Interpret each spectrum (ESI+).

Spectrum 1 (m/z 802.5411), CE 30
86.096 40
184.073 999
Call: A weak lead: PC 38:7;O, C46H78NO9P, [M+H-H2O]+. This scan alone may not settle the call. RT = 8.0 min

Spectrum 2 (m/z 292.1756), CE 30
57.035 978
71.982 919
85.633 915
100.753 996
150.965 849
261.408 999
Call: Ion formula C13H26NO6+; adduct and structure open. This ion alone may not settle the call. Some main peaks are unassigned, so the spectrum may be mixed. RT = 8.0 min

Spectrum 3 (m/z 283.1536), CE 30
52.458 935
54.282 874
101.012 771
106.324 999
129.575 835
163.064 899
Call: Best ion formula, uncertain: C15H23O5+. This scan alone may not settle the call. Some main peaks are unassigned, so the spectrum may be mixed. RT = 8.0 min

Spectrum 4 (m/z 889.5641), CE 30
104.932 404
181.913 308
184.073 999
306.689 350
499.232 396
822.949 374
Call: Best ion formula, uncertain: C46H83NO13P+. The selected precursor is its M+1 isotope peak. RT = 8.0 min

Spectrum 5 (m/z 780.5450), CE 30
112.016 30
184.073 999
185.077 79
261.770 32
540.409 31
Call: A weak lead: PC 36:6, C44H76NO8P, [M+H]+. The selected precursor is its M+2 isotope peak. RT = 8.1 min

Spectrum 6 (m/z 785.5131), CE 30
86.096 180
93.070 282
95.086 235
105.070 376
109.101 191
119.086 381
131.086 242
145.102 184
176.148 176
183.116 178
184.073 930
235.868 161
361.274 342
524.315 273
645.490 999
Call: Small ions: 109.101 C8H13+, 105.070 C8H9+, 93.070 C7H9+, 86.096 C5H12N+. No formula scored well. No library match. RT = 8.2 min

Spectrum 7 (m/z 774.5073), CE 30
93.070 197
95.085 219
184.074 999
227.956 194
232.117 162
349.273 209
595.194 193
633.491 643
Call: Best ion formula, uncertain: C44H73NO8P+. RT = 8.2 min

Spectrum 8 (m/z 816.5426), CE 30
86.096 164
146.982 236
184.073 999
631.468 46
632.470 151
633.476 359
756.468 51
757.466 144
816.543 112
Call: Mass differences fit C3H9N to 757.466. Best ion formula, uncertain: C45H78NNaO8P+. Class: Glycerophospholipids. The selected precursor is its M+2 isotope peak. RT = 8.2 min

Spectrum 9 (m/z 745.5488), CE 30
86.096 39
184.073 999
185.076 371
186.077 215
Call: A weak lead: PC 30:1, C38H74NO8P, [M+CH3CN+H]+. This ion alone may not settle the call. RT = 8.2 min

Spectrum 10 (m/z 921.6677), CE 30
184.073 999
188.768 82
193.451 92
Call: Probably PC 44:7;O, C52H90NO9P, as [M+NH4]+. This scan alone may not settle the call. RT = 8.3 min

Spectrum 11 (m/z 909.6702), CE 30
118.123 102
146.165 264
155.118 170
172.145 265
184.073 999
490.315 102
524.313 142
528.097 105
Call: Small ions: 146.165 C7H20N3+, 118.123 C6H16NO+. No formula scored well. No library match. The spectrum may be mixed. RT = 8.3 min

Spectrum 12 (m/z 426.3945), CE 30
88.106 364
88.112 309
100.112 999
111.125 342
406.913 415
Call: Best ion formula, uncertain: C26H52NO3+. RT = 8.4 min

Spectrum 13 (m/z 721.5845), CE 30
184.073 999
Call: Best ion formula, uncertain: C39H82N2O7P+. RT = 8.7 min

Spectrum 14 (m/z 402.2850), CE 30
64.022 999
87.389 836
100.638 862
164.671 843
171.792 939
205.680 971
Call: Best ion formula, uncertain: C21H40NO6+. This scan alone may not settle the call. Some main peaks are unassigned, so the spectrum may be mixed. The spectrum may be mixed. RT = 8.8 min

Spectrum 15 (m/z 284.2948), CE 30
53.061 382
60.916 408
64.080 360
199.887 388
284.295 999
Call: Best ion formula, uncertain: C18H38NO+. Some main peaks are unassigned, so the spectrum may be mixed. RT = 8.8 min

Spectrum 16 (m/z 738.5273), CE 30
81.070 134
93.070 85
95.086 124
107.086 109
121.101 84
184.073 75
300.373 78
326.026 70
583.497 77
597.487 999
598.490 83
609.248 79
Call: Best ion formula, uncertain: C38H77NO10P+. The call may need more than this one scan. The spectrum may be mixed. RT = 8.9 min

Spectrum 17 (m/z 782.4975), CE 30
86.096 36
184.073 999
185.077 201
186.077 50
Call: Best ion formula, uncertain: C42H73NO10P+. RT = 8.9 min

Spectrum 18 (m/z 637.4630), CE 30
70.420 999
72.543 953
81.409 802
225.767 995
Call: Best ion formula, uncertain: C33H67NO8P+. The selected precursor is its M+1 isotope peak. RT = 8.9 min

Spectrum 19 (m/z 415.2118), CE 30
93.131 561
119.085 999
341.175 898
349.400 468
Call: Best ion formula, uncertain: C24H31O6+. RT = 8.9 min

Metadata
Species: Caenorhabditis elegans
Instrument: Thermo Orbitrap ID-X Tribrid
Study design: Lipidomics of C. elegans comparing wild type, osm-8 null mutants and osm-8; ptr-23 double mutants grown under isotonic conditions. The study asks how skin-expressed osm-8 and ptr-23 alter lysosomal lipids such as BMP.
Genotype: wild type
Time: day 1 adult
Medium: NGM plates with OP50, 51 mM NaCl
Material: whole worms (day 1 adults)
Method: positive mode lipidomics, C18
Project: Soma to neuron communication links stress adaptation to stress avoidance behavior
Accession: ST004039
